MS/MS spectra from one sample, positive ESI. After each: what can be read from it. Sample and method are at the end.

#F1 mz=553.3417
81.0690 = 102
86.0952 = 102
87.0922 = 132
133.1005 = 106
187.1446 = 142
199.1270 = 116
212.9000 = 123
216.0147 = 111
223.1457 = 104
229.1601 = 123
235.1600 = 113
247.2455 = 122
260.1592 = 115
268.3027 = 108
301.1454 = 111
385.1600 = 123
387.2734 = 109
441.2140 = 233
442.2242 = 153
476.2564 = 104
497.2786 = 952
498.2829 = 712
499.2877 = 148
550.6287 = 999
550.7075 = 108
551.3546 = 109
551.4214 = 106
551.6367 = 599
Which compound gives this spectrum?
Losses from the precursor: C4H8 to 497.2786. Low-mass fragments fit 87.0922 C4H11N2+. RT = 11.0 min

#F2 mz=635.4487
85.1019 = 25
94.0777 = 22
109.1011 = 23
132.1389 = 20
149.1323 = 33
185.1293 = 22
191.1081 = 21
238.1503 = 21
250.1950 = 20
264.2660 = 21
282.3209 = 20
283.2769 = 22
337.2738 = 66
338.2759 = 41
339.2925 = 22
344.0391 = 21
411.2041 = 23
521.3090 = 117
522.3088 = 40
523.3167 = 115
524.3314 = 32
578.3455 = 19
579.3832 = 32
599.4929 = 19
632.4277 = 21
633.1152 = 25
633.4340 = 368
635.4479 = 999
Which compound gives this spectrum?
Low-mass fragments fit 149.1323 C11H17+, 132.1389 C7H18NO+, 109.1011 C8H13+, 85.1019 C6H13+. RT = 11.4 min

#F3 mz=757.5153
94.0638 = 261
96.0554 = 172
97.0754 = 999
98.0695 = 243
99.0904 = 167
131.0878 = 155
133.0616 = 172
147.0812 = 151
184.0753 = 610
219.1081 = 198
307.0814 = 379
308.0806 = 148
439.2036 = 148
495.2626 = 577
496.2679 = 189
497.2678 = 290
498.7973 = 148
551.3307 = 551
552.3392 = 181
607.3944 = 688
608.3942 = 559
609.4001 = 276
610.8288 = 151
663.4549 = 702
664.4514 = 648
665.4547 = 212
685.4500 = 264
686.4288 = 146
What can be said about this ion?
Low-mass fragments fit 97.0754 C5H9N2+, 96.0554 C4H6N3+. RT = 12.0 min

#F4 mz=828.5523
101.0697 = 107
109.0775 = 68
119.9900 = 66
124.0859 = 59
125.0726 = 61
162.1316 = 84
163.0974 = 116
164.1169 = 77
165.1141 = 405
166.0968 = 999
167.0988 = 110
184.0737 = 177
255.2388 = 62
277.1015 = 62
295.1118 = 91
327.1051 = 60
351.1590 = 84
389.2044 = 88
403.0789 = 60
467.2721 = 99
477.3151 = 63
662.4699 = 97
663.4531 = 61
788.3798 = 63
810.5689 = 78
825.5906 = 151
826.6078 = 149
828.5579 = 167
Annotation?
Ion formula probably C48H79NO8P+. RT = 12.0 min

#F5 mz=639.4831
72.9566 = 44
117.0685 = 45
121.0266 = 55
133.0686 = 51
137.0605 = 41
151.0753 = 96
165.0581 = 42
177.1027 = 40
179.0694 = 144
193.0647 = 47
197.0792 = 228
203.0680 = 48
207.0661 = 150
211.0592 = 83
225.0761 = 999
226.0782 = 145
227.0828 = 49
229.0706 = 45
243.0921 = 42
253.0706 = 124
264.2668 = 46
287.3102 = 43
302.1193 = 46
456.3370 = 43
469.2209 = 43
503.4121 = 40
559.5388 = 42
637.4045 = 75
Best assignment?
Ion formula probably C37H67O8+. Another ion of the same compound would help confirm this. (p = 0.59). RT = 12.0 min.
Peak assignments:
- 137.0605 = C8H9O2+
- 151.0753 = C9H11O2+
- 193.0647 = C14H9O+
- 207.0661 = C11H11O4+
- 225.0761 = C11H13O5+
- 229.0706 = C10H13O6+
- 253.0706 = C12H13O6+
- 503.4121 = C32H55O4+ loss of C5H12O4

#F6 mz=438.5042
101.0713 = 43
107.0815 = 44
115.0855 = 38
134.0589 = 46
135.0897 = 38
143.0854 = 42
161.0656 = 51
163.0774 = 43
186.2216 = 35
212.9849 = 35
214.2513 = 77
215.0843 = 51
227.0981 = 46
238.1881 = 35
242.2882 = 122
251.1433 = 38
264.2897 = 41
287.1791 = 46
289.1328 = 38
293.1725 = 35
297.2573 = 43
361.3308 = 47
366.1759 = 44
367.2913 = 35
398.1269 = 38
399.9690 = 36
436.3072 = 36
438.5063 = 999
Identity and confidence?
Low-mass fragments fit 143.0854 C11H11+, 107.0815 C3H11N2O2+, 101.0713 C4H9N2O+. RT = 12.5 min

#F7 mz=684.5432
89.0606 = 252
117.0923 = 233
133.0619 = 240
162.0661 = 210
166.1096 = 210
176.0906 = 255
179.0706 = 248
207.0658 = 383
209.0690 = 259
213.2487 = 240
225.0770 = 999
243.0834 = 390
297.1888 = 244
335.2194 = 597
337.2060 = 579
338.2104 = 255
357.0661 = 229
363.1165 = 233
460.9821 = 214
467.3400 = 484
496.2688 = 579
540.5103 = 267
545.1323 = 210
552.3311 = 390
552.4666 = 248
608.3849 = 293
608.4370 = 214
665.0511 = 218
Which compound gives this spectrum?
Low-mass fragments fit 89.0606 C4H9O2+. Possible markers: 89.0606 (polyethylene glycol unit). RT = 12.5 min

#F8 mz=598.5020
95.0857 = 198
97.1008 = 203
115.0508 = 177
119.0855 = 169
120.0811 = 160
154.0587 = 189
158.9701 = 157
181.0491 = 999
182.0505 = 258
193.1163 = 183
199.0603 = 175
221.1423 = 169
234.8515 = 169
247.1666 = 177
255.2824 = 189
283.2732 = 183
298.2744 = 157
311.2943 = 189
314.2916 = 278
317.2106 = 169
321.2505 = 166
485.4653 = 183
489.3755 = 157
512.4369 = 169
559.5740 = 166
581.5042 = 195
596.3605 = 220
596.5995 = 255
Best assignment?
Ion formula probably C35H68NO6+. This scan alone may not settle the call. RT = 12.5 min

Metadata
Species named by the depositors: Homo sapiens
MS platform: maXis
Food sample: FF10
Material: fermented food
Dataset: CF Sputum vs. Food
Accession: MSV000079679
